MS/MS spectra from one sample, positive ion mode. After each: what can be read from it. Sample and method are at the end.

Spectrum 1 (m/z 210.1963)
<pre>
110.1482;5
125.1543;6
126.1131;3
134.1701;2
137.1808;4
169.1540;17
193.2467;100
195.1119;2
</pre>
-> Best ion formula, uncertain: C12H24N3+. This scan alone may not settle the call. Some main peaks are unassigned, so the spectrum may be mixed. Retention 85.2 min.

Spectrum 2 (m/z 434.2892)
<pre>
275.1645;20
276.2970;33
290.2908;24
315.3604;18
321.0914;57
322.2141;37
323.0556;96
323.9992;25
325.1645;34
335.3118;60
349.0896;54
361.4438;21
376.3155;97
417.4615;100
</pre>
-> Best ion formula, uncertain: C25H40NO5+. Some main peaks are unassigned, so the spectrum may be mixed. Retention 85.1 min.

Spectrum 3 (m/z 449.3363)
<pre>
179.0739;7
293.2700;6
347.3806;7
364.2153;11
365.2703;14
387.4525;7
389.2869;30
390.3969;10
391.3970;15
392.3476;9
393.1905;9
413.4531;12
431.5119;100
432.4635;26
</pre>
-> Best ion formula, uncertain: C26H45N2O4+. This scan alone may not settle the call. Some main peaks are unassigned, so the spectrum may be mixed. Retention 86.1 min.

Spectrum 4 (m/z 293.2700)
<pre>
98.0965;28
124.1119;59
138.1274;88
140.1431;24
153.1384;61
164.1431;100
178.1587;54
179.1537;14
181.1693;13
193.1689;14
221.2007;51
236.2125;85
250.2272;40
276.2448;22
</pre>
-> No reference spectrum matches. Ranked ion formulas (unconfirmed): C17H33N4+ (93% of fragment height). Top candidate: [M+H]+ of C17H32N4. Assuming C17H33N4+: fragments: 250.2272 C15H28N3+, 236.2125 C14H26N3+, 221.2007 C14H25N2+, 193.1689 C12H21N2+, 181.1693 C11H21N2+, 179.1537 C11H19N2+, 178.1587 C12H20N+, 164.1431 C11H18N+, 153.1384 C9H17N2+, 140.1431 C9H18N+, 138.1274 C9H16N+, 124.1119 C8H14N+, 98.0965 C6H12N+. Losses from the precursor: NH3 to 276.2448. Retention 85.9 min.

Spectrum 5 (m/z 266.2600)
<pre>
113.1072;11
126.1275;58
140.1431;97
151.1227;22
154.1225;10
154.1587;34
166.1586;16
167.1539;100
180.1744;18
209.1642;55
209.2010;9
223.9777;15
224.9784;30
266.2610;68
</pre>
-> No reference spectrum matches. Formula: undetermined. Fragments with one fitting formula: 167.1539 C10H19N2+, 166.1586 C11H20N+, 154.1587 C10H20N+, 151.1227 C9H15N2+, 140.1431 C9H18N+, 126.1275 C8H16N+, 113.1072 C6H13N2+. Retention 86.1 min.

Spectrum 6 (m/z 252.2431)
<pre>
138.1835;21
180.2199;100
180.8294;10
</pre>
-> The ion is C15H30N3+. This scan alone may not settle the call. Some main peaks are unassigned, so the spectrum may be mixed. Retention 85.3 min.

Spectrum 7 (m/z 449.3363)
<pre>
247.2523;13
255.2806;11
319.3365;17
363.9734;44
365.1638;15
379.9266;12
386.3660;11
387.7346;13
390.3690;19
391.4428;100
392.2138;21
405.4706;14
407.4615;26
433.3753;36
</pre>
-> Best ion formula, uncertain: C26H45N2O4+. This scan alone may not settle the call. Some main peaks are unassigned, so the spectrum may be mixed. Retention 85.1 min.

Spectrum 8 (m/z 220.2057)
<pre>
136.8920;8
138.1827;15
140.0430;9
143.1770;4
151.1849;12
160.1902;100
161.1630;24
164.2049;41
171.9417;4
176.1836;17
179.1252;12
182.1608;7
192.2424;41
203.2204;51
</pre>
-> Best ion formula, uncertain: C15H26N+. This scan alone may not settle the call. Some main peaks are unassigned, so the spectrum may be mixed. Retention 85.3 min.

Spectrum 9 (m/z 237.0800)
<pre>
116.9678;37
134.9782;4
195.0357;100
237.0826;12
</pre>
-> Likely calcium adduct ion: CaC8H21O3S+. Confidence 0.93. Retention 85.9 min.

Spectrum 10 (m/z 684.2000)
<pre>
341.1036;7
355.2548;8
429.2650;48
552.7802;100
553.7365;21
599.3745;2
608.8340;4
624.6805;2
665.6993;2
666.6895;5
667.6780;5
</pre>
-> Reads as siloxane background ion. This scan alone may not settle the call. Confidence 0.93. Retention 85.5 min.

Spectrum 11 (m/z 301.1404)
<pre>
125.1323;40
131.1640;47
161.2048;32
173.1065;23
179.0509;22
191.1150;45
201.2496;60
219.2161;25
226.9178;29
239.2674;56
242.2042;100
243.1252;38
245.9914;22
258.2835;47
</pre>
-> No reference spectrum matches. Formula: undetermined. Fragments with one fitting formula: 173.1065 C11H13N2+, 125.1323 C9H17+. Retention 86.1 min.

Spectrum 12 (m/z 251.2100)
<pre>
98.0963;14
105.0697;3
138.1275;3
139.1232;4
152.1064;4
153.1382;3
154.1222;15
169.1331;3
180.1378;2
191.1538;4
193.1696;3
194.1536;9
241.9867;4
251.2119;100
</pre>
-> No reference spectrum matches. Ranked ion formulas (unconfirmed): C15H27N2O+ (81% of fragment height). Top candidate: [M+H]+ of C15H26N2O. Assuming C15H27N2O+: fragments: 194.1536 C12H20NO+, 193.1696 C12H21N2+, 191.1538 C12H19N2+, 180.1378 C11H18NO+, 169.1331 C9H17N2O+, 154.1222 C9H16NO+, 153.1382 C9H17N2+, 152.1064 C9H14NO+, 139.1232 C8H15N2+, 138.1275 C9H16N+, 105.0697 C8H9+, 98.0963 C6H12N+. Retention 85.3 min.

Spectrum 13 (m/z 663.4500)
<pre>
439.2027;4
495.2645;66 = C30H40O4P+
551.3276;100 = C34H48O4P+
607.3901;58 = C38H56O4P+ (C4H8 lost)
663.4552;12 = C42H64O4P+ (precursor)
</pre>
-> Likely Tris(2,4-di-tert-butylphenyl)phosphate, CC(C)(C)c1ccc(OP(=O)(Oc2ccc(C(C)(C)C)cc2C(C)(C)C)Oc2ccc(C(C)(C)C)cc2C(C)(C)C)c(C(C)(C)C)c1 (C42H63O4P, [M+H]+). Likely class: Organic phosphoric acids and derivatives. Confidence 0.80. Retention 85.2 min.
Possible structures for C42H63O4P [M+H]+ (probability): Tris(2,4-di-tert-butylphenyl)phosphate, CC(C)(C)c1ccc(OP(=O)(Oc2ccc(C(C)(C)C)cc2C(C)(C)C)Oc2ccc(C(C)(C)C)cc2C(C)(C)C)c(C(C)(C)C)c1: 80% | tris(3,5-ditert-butylphenyl) phosphate, CC(C)(C)c1cc(OP(=O)(Oc2cc(C(C)(C)C)cc(C(C)(C)C)c2)Oc2cc(C(C)(C)C)cc(C(C)(C)C)c2)cc(C(C)(C)C)c1: 4% | none of these: 16%

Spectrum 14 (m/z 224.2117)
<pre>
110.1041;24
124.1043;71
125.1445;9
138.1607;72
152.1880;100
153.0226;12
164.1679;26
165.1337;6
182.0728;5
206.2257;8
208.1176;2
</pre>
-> The ion is C13H26N3+. This scan alone may not settle the call. Some main peaks are unassigned, so the spectrum may be mixed. Retention 85.6 min.

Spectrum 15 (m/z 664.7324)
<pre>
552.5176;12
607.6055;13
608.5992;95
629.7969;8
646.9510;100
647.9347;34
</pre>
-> Reads as inorganic or metal-containing ion. Confidence 0.80. Retention 85.2 min.

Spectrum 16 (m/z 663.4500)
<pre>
439.2015;6 = C26H32O4P+
495.2643;77 = C30H40O4P+
551.3272;100 = C34H48O4P+
607.3895;54 = C38H56O4P+ (C4H8 lost)
663.4547;13 = C42H64O4P+ (precursor)
</pre>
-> Likely Tris(2,4-di-tert-butylphenyl)phosphate, CC(C)(C)c1ccc(OP(=O)(Oc2ccc(C(C)(C)C)cc2C(C)(C)C)Oc2ccc(C(C)(C)C)cc2C(C)(C)C)c(C(C)(C)C)c1 (C42H63O4P, [M+H]+). Likely class: Organic phosphoric acids and derivatives. Confidence 0.80. Retention 86.2 min.
Possible structures for C42H63O4P [M+H]+ (probability): Tris(2,4-di-tert-butylphenyl)phosphate, CC(C)(C)c1ccc(OP(=O)(Oc2ccc(C(C)(C)C)cc2C(C)(C)C)Oc2ccc(C(C)(C)C)cc2C(C)(C)C)c(C(C)(C)C)c1: 80% | tris(3,5-ditert-butylphenyl) phosphate, CC(C)(C)c1cc(OP(=O)(Oc2cc(C(C)(C)C)cc(C(C)(C)C)c2)Oc2cc(C(C)(C)C)cc(C(C)(C)C)c2)cc(C(C)(C)C)c1: 4% | none of these: 16%

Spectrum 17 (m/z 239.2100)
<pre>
98.0963;4 = C6H12N+
116.9678;5
124.1119;7 = C8H14N+
125.0958;4 = C8H13O+
126.1275;4 = C8H16N+
138.1274;6 = C9H16N+
139.1115;5 = C9H15O+
164.1431;6 = C11H18N+ (C3H9NO lost)
182.1535;36 = C11H20NO+ (C3H7N lost)
196.1691;10 = C12H22NO+ (C2H5N lost)
197.0403;7
221.2008;8 = C14H25N2+ (H2O lost)
222.1847;13 = C14H24NO+ (NH3 lost)
239.2113;100 = C14H27N2O+ (precursor)
</pre>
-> Ion C14H27N2O+, likely [M+H]+ of C14H26N2O; structure open. Confidence 0.71. Retention 85.9 min.

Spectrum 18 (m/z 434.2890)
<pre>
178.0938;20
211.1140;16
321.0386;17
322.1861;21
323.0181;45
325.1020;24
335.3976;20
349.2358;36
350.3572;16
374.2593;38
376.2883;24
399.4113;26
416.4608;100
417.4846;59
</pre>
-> Best ion formula, uncertain: C25H40NO5+. This scan alone may not settle the call. Some main peaks are unassigned, so the spectrum may be mixed. Retention 86.2 min.

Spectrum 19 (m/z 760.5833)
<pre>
184.1330;100 = C10H18NO2+
184.9680;7
281.1663;7
283.2467;4
429.3242;4
431.2442;5
503.4291;4
504.3686;4
505.3208;8
524.8658;6
700.8303;5
702.2695;4
743.1488;5
743.8578;6
</pre>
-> Tentatively the lipid PC 34:1 (C42H82NO8P, [M+H]+). Confidence 0.56. Retention 85.6 min.

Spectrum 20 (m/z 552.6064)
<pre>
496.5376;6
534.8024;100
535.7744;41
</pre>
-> Reads as inorganic or metal-containing ion. This scan alone may not settle the call. Confidence 0.75. Retention 85.5 min.

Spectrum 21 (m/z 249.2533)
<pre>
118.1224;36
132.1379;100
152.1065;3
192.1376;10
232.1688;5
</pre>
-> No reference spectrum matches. Formula: undetermined. Fragments with one fitting formula: 132.1379 C7H18NO+, 118.1224 C6H16NO+. Retention 85.6 min.

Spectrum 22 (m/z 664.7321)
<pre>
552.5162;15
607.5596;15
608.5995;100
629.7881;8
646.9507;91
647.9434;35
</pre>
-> Reads as inorganic or metal-containing ion. Confidence 0.80. Retention 86.2 min.

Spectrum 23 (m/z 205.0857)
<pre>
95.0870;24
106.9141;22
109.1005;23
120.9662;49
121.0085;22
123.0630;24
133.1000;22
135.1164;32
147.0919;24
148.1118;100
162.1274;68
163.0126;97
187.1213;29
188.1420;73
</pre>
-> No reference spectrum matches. Formula: undetermined. Retention 85.9 min.

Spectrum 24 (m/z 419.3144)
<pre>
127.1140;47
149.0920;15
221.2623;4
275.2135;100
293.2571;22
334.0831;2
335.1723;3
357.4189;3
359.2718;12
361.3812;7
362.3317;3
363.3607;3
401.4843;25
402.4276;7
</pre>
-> Best ion formula, uncertain: C26H43O4+. This scan alone may not settle the call. Some main peaks are unassigned, so the spectrum may be mixed. Retention 86.0 min.

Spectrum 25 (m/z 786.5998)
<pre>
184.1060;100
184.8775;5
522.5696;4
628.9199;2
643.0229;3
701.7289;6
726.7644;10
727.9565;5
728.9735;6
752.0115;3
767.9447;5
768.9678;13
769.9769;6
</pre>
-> Best ion formula, uncertain: C44H85NO8P+. This scan alone may not settle the call. Some main peaks are unassigned, so the spectrum may be mixed. Retention 86.2 min.

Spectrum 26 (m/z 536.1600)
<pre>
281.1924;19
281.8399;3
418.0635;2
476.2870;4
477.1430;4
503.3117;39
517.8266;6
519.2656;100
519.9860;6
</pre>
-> Reads as siloxane background ion. This scan alone may not settle the call. Confidence 0.93. Retention 86.0 min.

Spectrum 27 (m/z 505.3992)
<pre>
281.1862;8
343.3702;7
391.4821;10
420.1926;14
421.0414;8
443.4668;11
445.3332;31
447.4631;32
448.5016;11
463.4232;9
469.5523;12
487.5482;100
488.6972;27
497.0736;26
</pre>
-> Best ion formula, uncertain: C30H53N2O4+. This scan alone may not settle the call. Some main peaks are unassigned, so the spectrum may be mixed. Retention 85.8 min.

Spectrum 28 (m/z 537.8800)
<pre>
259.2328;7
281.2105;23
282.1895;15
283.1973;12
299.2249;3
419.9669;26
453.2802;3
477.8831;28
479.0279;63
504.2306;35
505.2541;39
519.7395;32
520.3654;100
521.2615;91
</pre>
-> Reads as inorganic or metal-containing ion. This scan alone may not settle the call. Confidence 0.78. Retention 85.6 min.

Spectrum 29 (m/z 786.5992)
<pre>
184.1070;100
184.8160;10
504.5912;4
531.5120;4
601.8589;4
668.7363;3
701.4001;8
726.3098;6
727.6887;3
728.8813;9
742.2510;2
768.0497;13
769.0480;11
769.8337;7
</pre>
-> Best ion formula, uncertain: C44H85NO8P+. Some main peaks are unassigned, so the spectrum may be mixed. Retention 85.1 min.

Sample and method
Source: Homo sapiens
MS platform: LTQ Orbitrap Velos
Time: 48 h
Method: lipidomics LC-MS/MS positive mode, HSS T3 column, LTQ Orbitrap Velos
Material: primary human airway epithelial cells
Treatment: icMERS-CoV infection
Title: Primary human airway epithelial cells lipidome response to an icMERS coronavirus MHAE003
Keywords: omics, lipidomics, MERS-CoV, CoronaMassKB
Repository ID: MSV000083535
